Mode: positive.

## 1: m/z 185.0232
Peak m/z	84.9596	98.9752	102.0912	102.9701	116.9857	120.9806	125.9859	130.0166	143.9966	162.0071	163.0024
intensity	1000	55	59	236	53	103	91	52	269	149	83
Reads as calcium adduct ion (CaC5H9N2O3+). (p = 0.72). Observed at 16 s.

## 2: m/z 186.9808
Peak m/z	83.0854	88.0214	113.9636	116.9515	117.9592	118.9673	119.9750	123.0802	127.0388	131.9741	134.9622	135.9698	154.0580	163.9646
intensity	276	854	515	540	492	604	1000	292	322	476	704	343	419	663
Reads as inorganic or metal-containing ion. This scan alone may not settle the call. (p = 0.78). Observed at 10 s.

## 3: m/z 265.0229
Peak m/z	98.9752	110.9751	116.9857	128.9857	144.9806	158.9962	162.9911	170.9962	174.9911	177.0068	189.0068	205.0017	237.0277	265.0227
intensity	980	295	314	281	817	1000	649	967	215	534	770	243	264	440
Reads as calcium adduct ion (CaC7H13O8+). (p = 0.97). Observed at 16 s.

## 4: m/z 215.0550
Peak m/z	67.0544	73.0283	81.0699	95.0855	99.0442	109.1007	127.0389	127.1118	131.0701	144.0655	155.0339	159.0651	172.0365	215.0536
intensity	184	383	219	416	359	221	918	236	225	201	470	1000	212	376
label	C5H7+	C3H5O2+	C6H9+	-	C5H7O2+	-	C6H7O3+ (loss of C3H4O3)	-	C6H11O3+ (loss of C3O3)	-	C7H7O4+ (loss of C2H4O2)	C7H11O4+ (loss of C2O2)	C7H8O5+•	C9H11O6+ (precursor)
Ion C9H11O6+, likely [M+H]+ of C9H10O6; structure open. (p = 0.75). Observed at 9 s.

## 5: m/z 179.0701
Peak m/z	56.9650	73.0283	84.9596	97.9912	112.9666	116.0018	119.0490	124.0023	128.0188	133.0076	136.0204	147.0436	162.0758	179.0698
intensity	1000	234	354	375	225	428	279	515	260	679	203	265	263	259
The ion is C10H11O3+. This scan alone may not settle the call. Some main peaks are unassigned, so the spectrum may be mixed. Observed at 15 s.

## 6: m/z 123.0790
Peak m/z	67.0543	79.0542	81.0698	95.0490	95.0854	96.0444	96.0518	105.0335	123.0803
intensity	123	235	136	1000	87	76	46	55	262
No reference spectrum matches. Formula: undetermined. Small ions: 95.0854 C7H11+, 95.0490 C6H7O+, 81.0698 C6H9+, 79.0542 C6H7+, 67.0543 C5H7+. Observed at 13 s.

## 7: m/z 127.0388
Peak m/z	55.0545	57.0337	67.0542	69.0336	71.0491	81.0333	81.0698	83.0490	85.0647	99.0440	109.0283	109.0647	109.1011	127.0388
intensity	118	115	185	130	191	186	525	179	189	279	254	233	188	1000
label	C4H7+ (loss of C2O3)	C3H5O+ (loss of C3H2O2)	-	C4H5O+ (loss of C2H2O2)	C4H7O+ (loss of C2O2)	C5H5O+ (loss of CH2O2)	-	C5H7O+ (loss of CO2)	-	C5H7O2+ (loss of CO)	C6H5O2+ (loss of H2O)	-	-	C6H7O3+ (precursor)
The ion is C6H7O3+. (p = 1.00). Observed at 5 s.

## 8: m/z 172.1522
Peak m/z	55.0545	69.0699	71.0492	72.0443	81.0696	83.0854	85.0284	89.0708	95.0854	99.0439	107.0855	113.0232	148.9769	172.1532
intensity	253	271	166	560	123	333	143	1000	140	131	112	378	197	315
Ion C9H19N2O+, likely [M+H]+ of C9H18N2O; structure open. What was isolated is the M+1 isotope of that ion. (p = 0.76). Observed at 11 s.

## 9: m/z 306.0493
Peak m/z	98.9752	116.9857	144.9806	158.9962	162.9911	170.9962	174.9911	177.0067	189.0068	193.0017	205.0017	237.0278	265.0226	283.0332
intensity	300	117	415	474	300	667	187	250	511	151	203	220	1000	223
Reads as metal adduct ion. (p = 0.81). Observed at 17 s.

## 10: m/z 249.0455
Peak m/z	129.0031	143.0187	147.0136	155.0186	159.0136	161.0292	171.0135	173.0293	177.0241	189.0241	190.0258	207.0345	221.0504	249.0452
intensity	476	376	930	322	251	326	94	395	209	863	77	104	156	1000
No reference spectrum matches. Formula: undetermined. Precursor loses CO to 221.0504, C2H2O to 207.0345, C2H4O2 to 189.0241. Observed at 17 s.

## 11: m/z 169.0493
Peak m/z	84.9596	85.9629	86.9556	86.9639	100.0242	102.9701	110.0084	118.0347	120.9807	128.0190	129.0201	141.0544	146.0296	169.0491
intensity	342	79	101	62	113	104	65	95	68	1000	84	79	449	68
The ion is C8H9O4+. This scan alone may not settle the call. Some main peaks are unassigned, so the spectrum may be mixed. Observed at 14 s.

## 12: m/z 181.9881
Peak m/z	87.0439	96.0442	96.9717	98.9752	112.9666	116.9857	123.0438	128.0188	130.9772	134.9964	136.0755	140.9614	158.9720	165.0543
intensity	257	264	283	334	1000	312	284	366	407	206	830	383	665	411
Reads as inorganic or metal-containing ion. This scan alone may not settle the call. (p = 0.78). Observed at 16 s.

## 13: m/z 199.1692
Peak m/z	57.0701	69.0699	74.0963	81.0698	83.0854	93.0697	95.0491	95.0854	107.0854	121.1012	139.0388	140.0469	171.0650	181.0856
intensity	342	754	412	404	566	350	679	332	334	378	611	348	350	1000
label	C4H9+	C5H9+	-	C6H9+	C6H11+	C7H9+	C6H7O+	C7H11+	C8H11+ (loss of C4H12O2)	C9H13+ (loss of C3H10O2)	-	-	-	-
Ion C12H23O2+, likely [M+H]+ of C12H22O2; structure open. (p = 0.85). Observed at 5 s.
Ranked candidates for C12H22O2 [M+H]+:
5-Dodecanolide, CCCCCCCC1CCCC(=O)O1 (14%)
3Z-Decenyl acetate, CCCCCCC=CCCOC(C)=O (4%)
something else (82%)

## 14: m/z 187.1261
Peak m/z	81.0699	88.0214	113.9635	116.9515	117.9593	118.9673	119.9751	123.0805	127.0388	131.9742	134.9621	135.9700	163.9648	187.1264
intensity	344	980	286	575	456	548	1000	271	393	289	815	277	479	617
Reads as inorganic or metal-containing ion. This scan alone may not settle the call. (p = 0.78). Observed at 9 s.

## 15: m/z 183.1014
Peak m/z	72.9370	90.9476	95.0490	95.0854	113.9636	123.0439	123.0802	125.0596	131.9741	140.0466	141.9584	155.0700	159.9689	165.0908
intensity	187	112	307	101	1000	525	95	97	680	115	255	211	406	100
Ion C10H15O3+, likely [M+H]+ of C10H14O3; structure open. Some main peaks are unassigned, so the spectrum may be mixed. Observed at 10 s.

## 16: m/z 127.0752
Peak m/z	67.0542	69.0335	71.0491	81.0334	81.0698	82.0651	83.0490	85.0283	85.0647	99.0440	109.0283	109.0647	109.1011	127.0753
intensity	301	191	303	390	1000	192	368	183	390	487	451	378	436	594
label	C5H7+ (loss of C2H4O2)	C4H5O+ (loss of C3H6O)	C4H7O+ (loss of C3H4O)	C5H5O+ (loss of C2H6O)	C6H9+ (loss of CH2O2)	-	C5H7O+ (loss of C2H4O)	C4H5O2+ (loss of C3H6)	C5H9O+ (loss of C2H2O)	C5H7O2+ (loss of C2H4)	-	C7H9O+ (loss of H2O)	-	C7H11O2+ (precursor)
Ion C7H11O2+, likely [M+H]+ of C7H10O2; structure open. (p = 0.81). Observed at 5 s.

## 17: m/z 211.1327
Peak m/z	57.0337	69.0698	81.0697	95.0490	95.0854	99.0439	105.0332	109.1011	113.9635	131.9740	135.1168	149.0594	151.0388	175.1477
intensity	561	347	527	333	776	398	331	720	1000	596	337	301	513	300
label	C3H5O+	C5H9+	C6H9+	C6H7O+	C7H11+	C5H7O2+	C7H5O+	C8H13+	-	-	C10H15+ (loss of C2H4O3)	C9H9O2+ (loss of C3H10O)	-	-
Ion C12H19O3+, likely [M+H]+ of C12H18O3; structure open. (p = 0.98). Observed at 11 s.

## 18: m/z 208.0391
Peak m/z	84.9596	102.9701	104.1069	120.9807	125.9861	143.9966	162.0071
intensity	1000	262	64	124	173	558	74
Reads as calcium adduct ion (CaC7H10N3O2+). (p = 0.80). Observed at 16 s.

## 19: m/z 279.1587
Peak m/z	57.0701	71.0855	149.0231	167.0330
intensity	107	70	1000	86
label	C4H9+	C5H11+	C8H5O3+	C8H7O4+
[M+H]+ of C16H22O4; best candidate, uncertain: MEHP, CCCCC(CC)COC(=O)c1ccccc1C(=O)O. (p = 0.65). Observed at 6 s.
Ranked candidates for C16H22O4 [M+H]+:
MEHP, CCCCC(CC)COC(=O)c1ccccc1C(=O)O (65%)
Octyl hydrogen phthalate, CCCCCCCCOC(=O)c1ccccc1C(=O)O (4%)
something else (31%)

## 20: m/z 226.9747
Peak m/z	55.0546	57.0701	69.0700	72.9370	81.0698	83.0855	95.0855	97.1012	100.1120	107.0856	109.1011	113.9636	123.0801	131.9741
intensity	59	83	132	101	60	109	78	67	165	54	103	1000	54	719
Reads as iron adduct ion (FeC6H7N2O4+). (p = 0.68). Observed at 7 s.

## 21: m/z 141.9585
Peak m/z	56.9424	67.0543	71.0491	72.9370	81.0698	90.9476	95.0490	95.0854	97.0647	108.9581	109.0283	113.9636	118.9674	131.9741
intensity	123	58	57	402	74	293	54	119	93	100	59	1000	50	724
Reads as inorganic or metal-containing ion. (p = 0.80). Observed at 5 s.

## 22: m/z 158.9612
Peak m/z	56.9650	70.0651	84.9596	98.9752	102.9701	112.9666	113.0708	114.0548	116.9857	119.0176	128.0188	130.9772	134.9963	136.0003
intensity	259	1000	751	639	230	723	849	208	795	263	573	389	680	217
Reads as inorganic or metal-containing ion. (p = 0.80). Observed at 14 s.

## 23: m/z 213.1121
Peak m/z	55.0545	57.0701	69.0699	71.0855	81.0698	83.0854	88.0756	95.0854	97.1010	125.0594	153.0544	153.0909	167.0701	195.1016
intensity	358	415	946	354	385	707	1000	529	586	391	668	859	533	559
label	C4H7+	C4H9+	C5H9+	C5H11+	C6H9+	C6H11+	-	C7H11+	C7H13+	C7H9O2+ (loss of C4H8O2)	C8H9O3+ (loss of C3H8O)	C9H13O2+ (loss of C2H4O2)	C9H11O3+ (loss of C2H6O)	C11H15O3+ (loss of H2O)
Ion C11H17O4+, likely [M+H]+ of C11H16O4; structure open. (p = 0.93). Observed at 6 s.

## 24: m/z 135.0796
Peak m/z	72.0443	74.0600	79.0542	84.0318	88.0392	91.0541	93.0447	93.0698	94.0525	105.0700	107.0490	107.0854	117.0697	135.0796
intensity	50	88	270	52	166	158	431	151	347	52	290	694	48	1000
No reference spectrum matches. Formula: undetermined. Precursor loses CO to 107.0854, C2H4 to 107.0490, C2H2O to 93.0698. Small ions: 117.0697 C9H9+, 107.0854 C8H11+, 107.0490 C7H7O+, 105.0700 C8H9+, 93.0698 C7H9+, 93.0447 C5H5N2+, 91.0541 C7H7+, 79.0542 C6H7+. Often a marker: 91.0541 (benzyl or tropylium); isomers are possible. Observed at 9 s.

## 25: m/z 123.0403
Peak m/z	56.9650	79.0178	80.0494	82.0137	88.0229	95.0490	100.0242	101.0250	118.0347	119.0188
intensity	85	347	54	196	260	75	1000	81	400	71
Reads as magnesium adduct ion (MgC4H7N2O+). This scan alone may not settle the call. (p = 0.90). Observed at 15 s.

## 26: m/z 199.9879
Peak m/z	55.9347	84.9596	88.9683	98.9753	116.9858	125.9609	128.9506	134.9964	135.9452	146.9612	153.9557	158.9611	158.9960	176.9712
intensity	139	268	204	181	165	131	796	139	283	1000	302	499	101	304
Reads as inorganic or metal-containing ion. (p = 0.80). Observed at 14 s.

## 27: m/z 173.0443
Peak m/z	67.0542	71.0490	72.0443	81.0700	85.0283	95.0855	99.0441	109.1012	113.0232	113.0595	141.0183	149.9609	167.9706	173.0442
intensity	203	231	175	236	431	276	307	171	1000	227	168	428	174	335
label	C5H7+	C4H7O+	-	-	C4H5O2+ (loss of C3H4O3)	-	C5H7O2+ (loss of C2H2O3)	-	C5H5O3+ (loss of C2H4O2)	-	C6H5O4+ (loss of CH4O)	-	-	C7H9O5+ (precursor)
Best ion formula, uncertain: C7H9O5+. (p = 0.87). Observed at 10 s.

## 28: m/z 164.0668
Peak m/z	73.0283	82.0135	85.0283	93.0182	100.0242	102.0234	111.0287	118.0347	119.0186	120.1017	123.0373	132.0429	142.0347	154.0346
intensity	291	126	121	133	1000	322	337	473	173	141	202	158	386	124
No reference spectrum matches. Formula: undetermined. Small ions: 85.0283 C4H5O2+, 73.0283 C3H5O2+. Observed at 15 s.

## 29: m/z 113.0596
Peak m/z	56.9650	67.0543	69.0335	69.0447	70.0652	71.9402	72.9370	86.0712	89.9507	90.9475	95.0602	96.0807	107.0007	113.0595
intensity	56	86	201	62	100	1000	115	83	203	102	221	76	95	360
Ion C6H9O2+, likely [M+H]+ of C6H8O2; structure open. Observed at 14 s.

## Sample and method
Source given for the study: built environment
Instrument: Q Exactive
Surface location: floor_by_exit
Material: Tile(Stone) surface swab
Extract: 50% ethanol
Setting: teaching building
Method: C18 positive ESI Q Exactive Plus
Study: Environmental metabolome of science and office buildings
Tags: built environment
MassIVE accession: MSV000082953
